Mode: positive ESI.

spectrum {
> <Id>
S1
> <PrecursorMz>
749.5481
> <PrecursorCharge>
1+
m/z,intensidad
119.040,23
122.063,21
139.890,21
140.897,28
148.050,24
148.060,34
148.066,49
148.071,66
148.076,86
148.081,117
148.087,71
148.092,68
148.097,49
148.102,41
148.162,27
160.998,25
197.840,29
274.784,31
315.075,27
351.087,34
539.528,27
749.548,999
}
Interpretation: Formula: undetermined. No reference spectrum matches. Eluted at 18.0 min.

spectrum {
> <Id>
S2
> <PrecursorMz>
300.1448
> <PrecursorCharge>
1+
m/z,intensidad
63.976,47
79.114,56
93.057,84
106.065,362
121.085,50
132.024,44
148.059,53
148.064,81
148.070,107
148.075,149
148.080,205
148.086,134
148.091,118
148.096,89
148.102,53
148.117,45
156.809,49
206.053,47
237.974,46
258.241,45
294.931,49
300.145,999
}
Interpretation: Low-mass fragments fit 106.065 C7H8N+. Formula: undetermined. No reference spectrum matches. Eluted at 18.0 min.

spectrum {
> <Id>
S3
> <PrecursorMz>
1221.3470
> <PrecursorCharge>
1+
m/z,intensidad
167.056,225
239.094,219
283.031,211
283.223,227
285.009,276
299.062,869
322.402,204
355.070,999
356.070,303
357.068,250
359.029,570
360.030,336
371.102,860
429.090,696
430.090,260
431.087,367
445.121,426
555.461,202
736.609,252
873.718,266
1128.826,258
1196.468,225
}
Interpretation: Likely siloxane background ion. A better scan would help confirm this. Eluted at 17.3 min.

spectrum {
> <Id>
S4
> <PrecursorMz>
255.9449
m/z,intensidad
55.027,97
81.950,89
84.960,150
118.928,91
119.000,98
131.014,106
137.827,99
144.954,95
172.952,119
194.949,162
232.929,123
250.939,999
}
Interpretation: Likely inorganic or metal-containing ion. Eluted at 19.4 min.

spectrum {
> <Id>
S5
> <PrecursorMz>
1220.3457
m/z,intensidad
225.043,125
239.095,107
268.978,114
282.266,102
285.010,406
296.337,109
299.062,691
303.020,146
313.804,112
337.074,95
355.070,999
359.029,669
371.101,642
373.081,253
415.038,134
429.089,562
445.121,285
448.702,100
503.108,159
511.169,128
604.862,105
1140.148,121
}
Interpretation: Likely siloxane background ion. Eluted at 17.3 min.

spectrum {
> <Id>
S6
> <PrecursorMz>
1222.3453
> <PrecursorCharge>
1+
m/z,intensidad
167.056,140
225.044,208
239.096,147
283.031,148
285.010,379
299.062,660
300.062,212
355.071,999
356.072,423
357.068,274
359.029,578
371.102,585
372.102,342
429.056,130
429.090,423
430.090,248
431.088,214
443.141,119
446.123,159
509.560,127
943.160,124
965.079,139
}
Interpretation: Likely siloxane background ion. Eluted at 17.2 min.

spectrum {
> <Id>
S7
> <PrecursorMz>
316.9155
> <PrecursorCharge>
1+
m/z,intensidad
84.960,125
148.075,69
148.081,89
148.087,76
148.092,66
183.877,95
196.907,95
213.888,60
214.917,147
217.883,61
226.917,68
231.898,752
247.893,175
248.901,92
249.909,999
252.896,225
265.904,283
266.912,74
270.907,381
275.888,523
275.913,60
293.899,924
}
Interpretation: Likely inorganic or metal-containing ion. Eluted at 19.3 min.

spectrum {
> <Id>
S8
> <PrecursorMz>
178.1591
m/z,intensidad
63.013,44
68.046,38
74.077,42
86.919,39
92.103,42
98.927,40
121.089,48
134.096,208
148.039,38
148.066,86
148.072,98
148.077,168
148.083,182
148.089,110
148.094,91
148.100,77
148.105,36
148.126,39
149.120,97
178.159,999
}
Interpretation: Ion formula probably C12H20N+. A better scan would help confirm this. Eluted at 18.6 min.

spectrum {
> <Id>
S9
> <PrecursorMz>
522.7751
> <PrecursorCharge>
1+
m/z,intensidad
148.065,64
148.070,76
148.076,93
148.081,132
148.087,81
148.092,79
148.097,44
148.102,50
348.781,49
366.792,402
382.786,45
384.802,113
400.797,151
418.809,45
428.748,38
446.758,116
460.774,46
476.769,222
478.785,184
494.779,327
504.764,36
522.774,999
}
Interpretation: Likely inorganic or metal-containing ion. Eluted at 19.7 min.

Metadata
Species: Escherichia coli
Mass spectrometer: Orbitrap Fusion Lumos
Preparation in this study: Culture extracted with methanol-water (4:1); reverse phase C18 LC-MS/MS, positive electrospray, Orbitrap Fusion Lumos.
This injection: extract: methanol-water (4:1); treatment: taurocholic acid and glycocholic acid; method: C18 reverse phase, positive ESI, Orbitrap Fusion Lumos; genotype: expressing Bifidobacterium bile salt hydrolase; bile acid set: conjugated (TG); material: bacterial culture; strain: BL21(DE3)
Study: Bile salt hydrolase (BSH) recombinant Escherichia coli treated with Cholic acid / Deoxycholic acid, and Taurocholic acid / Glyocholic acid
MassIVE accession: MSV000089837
